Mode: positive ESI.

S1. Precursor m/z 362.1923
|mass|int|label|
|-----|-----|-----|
|269.113|1.000|C12H17N2O5+|
|328.126|0.346||
|270.117|0.312||
|296.101|0.303||
|346.136|0.230||
|194.081|0.228|C10H12NO3+|
|268.106|0.222|C12H16N2O5+•|
|297.105|0.207||
|331.151|0.192|C14H23N2O7+|
|329.130|0.188||
|84.045|0.186|C4H6NO+|
|134.060|0.185|C8H8NO+|
|126.055|0.184|C6H8NO2+|
|128.071|0.182|C6H10NO2+|
|86.097|0.168|C5H12N+|
|152.071|0.152|C8H10NO2+|
|244.105|0.152|C10H16N2O5+•|
|135.044|0.146|C8H7O2+|
|330.166|0.142|C14H24N3O6+|
|138.054|0.141||
|110.060|0.140|C6H8NO+|
|315.116|0.139||
Assignment: Ion formula probably C15H28N3O7+. The call may need more than this one scan. Confidence 0.62. Eluted at 133 s.

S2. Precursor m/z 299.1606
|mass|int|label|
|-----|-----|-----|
|299.161|1.000|precursor|
|252.111|0.155|C12H16N2O4+•|
|225.124|0.140|C11H17N2O3+|
|253.118|0.121||
|284.136|0.107|C13H20N2O5+•|
|224.115|0.104||
|239.139|0.087|C12H19N2O3+|
|281.113|0.060||
|281.149|0.040|C14H21N2O4+|
|70.066|0.034|C4H8N+|
|138.055|0.032|C7H8NO2+|
|110.060|0.031|C6H8NO+|
|282.135|0.029|C14H20NO5+|
|282.098|0.029||
|152.070|0.027|C8H10NO2+|
|193.097|0.027|C10H13N2O2+|
|142.086|0.026|C7H12NO2+|
|98.060|0.025|C5H8NO+|
|84.081|0.025|C5H10N+|
|166.086|0.025||
|83.050|0.023|C5H7O+|
|111.056|0.023|C5H7N2O+|
Assignment: Ion formula probably C14H23N2O5+. Confidence 0.80. Eluted at 129 s.

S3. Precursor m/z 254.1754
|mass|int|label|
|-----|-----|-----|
|254.176|1.000|precursor|
|237.124|0.022||
|236.090|0.020||
|70.066|0.015|C4H8N+|
|236.130|0.014||
|83.050|0.014|C5H7O+|
|152.071|0.013|C8H10NO2+|
|195.113|0.012||
|166.087|0.012|C9H12NO2+|
|209.129|0.012||
|69.034|0.011|C4H5O+|
|124.076|0.011|C7H10NO+|
|140.107|0.010|C8H14NO+|
|84.045|0.010|C4H6NO+|
|123.081|0.010||
|110.060|0.010|C6H8NO+|
|237.089|0.010||
|209.095|0.009||
|135.044|0.009|C8H7O2+|
|111.045|0.009|C6H7O2+|
|192.066|0.009||
|195.065|0.009||
Assignment: C14H24NO3+; most likely C14H23NO3 as [M+H]+. No structure assigned. Confidence 0.75. Eluted at 129 s.

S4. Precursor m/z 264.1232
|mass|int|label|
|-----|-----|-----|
|264.124|1.000|precursor|
|247.108|0.291||
|232.118|0.180||
|128.071|0.114|C6H10NO2+|
|214.108|0.092|C10H16NO4+|
|84.045|0.091|C4H6NO+|
|146.081|0.070|C6H12NO3+|
|74.061|0.068|C3H8NO+|
|83.050|0.068|C5H7O+|
|110.061|0.059|C6H8NO+|
|111.045|0.055|C6H7O2+|
|60.045|0.053|C2H6NO+|
|204.102|0.052|C12H14NO2+|
|246.112|0.046||
|219.113|0.045||
|126.055|0.044|C6H8NO2+|
|104.071|0.044|C4H10NO2+|
|176.092|0.042|C7H14NO4+|
|85.029|0.042|C4H5O2+|
|246.152|0.042||
|87.045|0.037|C4H7O2+|
|99.045|0.036|C5H7O2+|
Assignment: C14H18NO4+; most likely C14H17NO4 as [M+H]+. No structure assigned. Confidence 0.80. Eluted at 132 s.

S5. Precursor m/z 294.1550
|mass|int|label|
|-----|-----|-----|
|84.082|1.000|C5H10N+|
|262.129|0.926|C11H20NO6+|
|277.119|0.774||
|244.118|0.730|C11H18NO5+|
|138.055|0.596|C7H8NO2+|
|126.055|0.566|C6H8NO2+|
|277.083|0.551||
|85.029|0.488|C4H5O2+|
|276.146|0.452|C12H22NO6+|
|232.095|0.439||
|248.110|0.424||
|84.045|0.421|C4H6NO+|
|249.124|0.421||
|264.122|0.388||
|102.055|0.378|C4H8NO2+|
|83.050|0.333|C5H7O+|
|98.061|0.330|C5H8NO+|
|111.045|0.324|C6H7O2+|
|59.050|0.322|C3H7O+|
|74.061|0.307|C3H8NO+|
|152.071|0.305|C8H10NO2+|
|128.071|0.304|C6H10NO2+|
Assignment: C12H24NO7+; most likely C12H23NO7 as [M+H]+. No structure assigned. Confidence 0.83. Eluted at 131 s.

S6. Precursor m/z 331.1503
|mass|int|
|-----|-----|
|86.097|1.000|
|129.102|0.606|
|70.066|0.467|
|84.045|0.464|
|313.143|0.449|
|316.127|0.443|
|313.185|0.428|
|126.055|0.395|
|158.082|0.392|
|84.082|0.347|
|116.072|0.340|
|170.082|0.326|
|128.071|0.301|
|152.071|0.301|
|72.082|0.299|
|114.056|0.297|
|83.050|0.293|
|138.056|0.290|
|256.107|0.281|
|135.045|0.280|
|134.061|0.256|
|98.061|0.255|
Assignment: Precursor loses C8H13NO5 to 128.071. Candidate ion formulas, none certain: C14H23N2O7+ (85% of fragment height). Top candidate: [M+H]+ of C14H22N2O7. If C14H23N2O7+: main product ions: 170.082 C8H12NO3+, 158.082 C7H12NO3+, 152.071 C8H10NO2+, 138.056 C7H8NO2+, 135.045 C8H7O2+, 134.061 C8H8NO+, 129.102 C6H13N2O+, 128.071 C6H10NO2+, 126.055 C6H8NO2+, 116.072 C5H10NO2+, 114.056 C5H8NO2+, 98.061 C5H8NO+, 86.097 C5H12N+, 84.082 C5H10N+, 84.045 C4H6NO+, 83.050 C5H7O+, 72.082 C4H10N+, 70.066 C4H8N+. Eluted at 131 s.

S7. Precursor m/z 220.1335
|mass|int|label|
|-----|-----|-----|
|220.133|1.000|precursor|
|128.071|0.084|C6H10NO2+|
|170.082|0.075||
|111.045|0.072|C6H7O2+|
|177.013|0.060||
|60.045|0.057|C2H6NO+|
|84.045|0.056|C4H6NO+|
|188.092|0.055||
|175.016|0.051||
|88.077|0.048|C4H10NO+|
|86.061|0.048|C4H8NO+|
|112.076|0.046|C6H10NO+|
|188.128|0.044||
|85.029|0.043|C4H5O2+|
|116.071|0.042|C5H10NO2+|
|83.050|0.042|C5H7O+|
|176.070|0.040||
|126.055|0.039|C6H8NO2+|
|110.061|0.038|C6H8NO+|
|203.083|0.038||
|99.045|0.038|C5H7O2+|
|74.061|0.033|C3H8NO+|
Assignment: C13H18NO2+; most likely C13H17NO2 as [M+H]+. No structure assigned. Confidence 0.73. Eluted at 135 s.

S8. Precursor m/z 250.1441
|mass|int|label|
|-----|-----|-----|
|250.144|1.000|precursor|
|233.092|0.043||
|232.097|0.041||
|204.102|0.040|C12H14NO2+|
|126.055|0.032|C6H8NO2+|
|138.055|0.031|C7H8NO2+|
|232.135|0.029|C14H18NO2+|
|222.112|0.027||
|160.097|0.024|C7H14NO3+|
|140.071|0.022|C7H10NO2+|
|84.045|0.021|C4H6NO+|
|218.103|0.021||
|128.071|0.020|C6H10NO2+|
|233.131|0.020||
|205.098|0.020||
|190.123|0.019|C12H16NO+|
|111.045|0.019|C6H7O2+|
|162.092|0.018|C10H12NO+|
|98.061|0.018|C5H8NO+|
|86.097|0.018|C5H12N+|
|190.087|0.017|C11H12NO2+|
|200.093|0.017||
Assignment: Ion formula probably C14H20NO3+. Confidence 0.88. Eluted at 134 s.

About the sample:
Source given for the study: environmental samples
Study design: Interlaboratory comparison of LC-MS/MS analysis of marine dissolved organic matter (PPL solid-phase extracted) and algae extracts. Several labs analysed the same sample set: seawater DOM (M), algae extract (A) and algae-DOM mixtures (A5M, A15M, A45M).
Sample: method: laboratory 12; material: marine dissolved organic matter, PPL extract; extract: PPL solid-phase extraction
Title: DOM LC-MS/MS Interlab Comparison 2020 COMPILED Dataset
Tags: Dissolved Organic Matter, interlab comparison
